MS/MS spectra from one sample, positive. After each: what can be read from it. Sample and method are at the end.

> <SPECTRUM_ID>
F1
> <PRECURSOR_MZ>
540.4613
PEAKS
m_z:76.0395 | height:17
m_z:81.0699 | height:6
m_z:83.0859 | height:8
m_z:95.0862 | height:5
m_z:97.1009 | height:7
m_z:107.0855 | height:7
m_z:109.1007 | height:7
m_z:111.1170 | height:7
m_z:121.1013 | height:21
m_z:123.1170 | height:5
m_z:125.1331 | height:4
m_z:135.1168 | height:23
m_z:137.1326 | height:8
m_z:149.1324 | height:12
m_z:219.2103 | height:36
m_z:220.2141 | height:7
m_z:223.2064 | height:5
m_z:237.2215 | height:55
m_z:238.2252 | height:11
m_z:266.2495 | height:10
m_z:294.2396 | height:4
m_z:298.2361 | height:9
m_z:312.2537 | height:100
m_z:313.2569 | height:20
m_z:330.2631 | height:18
C32H62NO5+; most likely C32H61NO5 as [M+H]+. No structure assigned. This scan alone may not settle the call. tR 10.6 min.
Chance of each structure for C32H61NO5 [M+H]+: CCCCCCCCCCCCCC(=O)OC(CCCCCCCCCCCCC)CC(=O)NCC(=O)O (in silico), p=11%; CC(C)CCCCCCCCCCC(=O)OC(CCCCCCCCCCC(C)C)CC(=O)NCC(=O)O, p=7%; 2-(8-tetradecanoyloxyhexadecanoylamino)acetic acid, CCCCCCCCCCCCCC(=O)OC(CCCCCCCC)CCCCCCC(=O)NCC(=O)O, p=5%; not listed, p=77%
Fragment ions: 76.0395 C2H6NO2+; 81.0699 C6H9+; 83.0859 C6H11+; 95.0862 C7H11+; 97.1009 C7H13+; 107.0855 C8H11+; 109.1007 C8H13+; 111.1170 C8H15+; 121.1013 C9H13+; 123.1170 C9H15+; 125.1331 C9H17+; 135.1168 C10H15+; 137.1326 C10H17+; 149.1324 C11H17+; 219.2103 C16H27+; 223.2064 C15H27O+; 237.2215 C16H29O+; 312.2537 C18H34NO3+; 330.2631 C18H36NO4+

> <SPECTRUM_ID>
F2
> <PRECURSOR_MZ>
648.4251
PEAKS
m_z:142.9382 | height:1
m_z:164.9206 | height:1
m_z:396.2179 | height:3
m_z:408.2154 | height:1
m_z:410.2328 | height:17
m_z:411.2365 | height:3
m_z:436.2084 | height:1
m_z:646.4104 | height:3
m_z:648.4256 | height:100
Candidate ion formulas, none certain: C32H62N3O8S+ 0.22. tR 12.3 min.

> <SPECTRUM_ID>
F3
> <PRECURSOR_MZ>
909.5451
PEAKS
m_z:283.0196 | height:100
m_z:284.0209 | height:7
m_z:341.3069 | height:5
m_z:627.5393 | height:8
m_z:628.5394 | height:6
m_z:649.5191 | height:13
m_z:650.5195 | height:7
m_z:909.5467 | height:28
C47H83NaO13P+; most likely C47H83O13P as [M+Na]+. No structure assigned. tR 10.2 min.
Fragment ions: 283.0196 C6H13NaO9P+; 909.5467 C47H83NaO13P+ (precursor)

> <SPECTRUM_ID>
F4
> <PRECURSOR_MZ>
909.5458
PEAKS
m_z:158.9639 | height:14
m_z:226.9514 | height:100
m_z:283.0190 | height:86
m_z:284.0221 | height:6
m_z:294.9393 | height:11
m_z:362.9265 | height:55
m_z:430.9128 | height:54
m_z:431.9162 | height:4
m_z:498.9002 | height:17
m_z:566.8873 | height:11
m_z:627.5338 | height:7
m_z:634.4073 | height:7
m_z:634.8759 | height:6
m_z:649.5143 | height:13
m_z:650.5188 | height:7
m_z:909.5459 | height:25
The ion is C47H83NaO13P+. Much of the strong signal is not assigned to this ion. tR 12.4 min.

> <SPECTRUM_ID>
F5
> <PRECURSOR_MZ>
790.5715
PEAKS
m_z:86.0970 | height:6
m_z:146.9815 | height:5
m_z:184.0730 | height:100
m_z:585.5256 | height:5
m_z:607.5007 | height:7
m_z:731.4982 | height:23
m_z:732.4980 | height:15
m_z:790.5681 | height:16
Tentative composition C44H82NNaO7P+. tR 10.2 min.
Fragment ions: 86.0970 C5H12N+; 146.9815 C2H5NaO4P+; 585.5256 C39H69O3+; 731.4982 C41H73NaO7P+ (C3H9N lost); 790.5681 C44H82NNaO7P+ (precursor)

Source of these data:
Organism: Kyphosus
Mass spectrometer: maXis
Run details: extract: 50% MeOH/H2O; material: gut digesta; method: polar C18, ESI positive, DDA, maXis HD; gut section: hindgut 1
Project: Fishgut Samples from Kona June 2019
Tags: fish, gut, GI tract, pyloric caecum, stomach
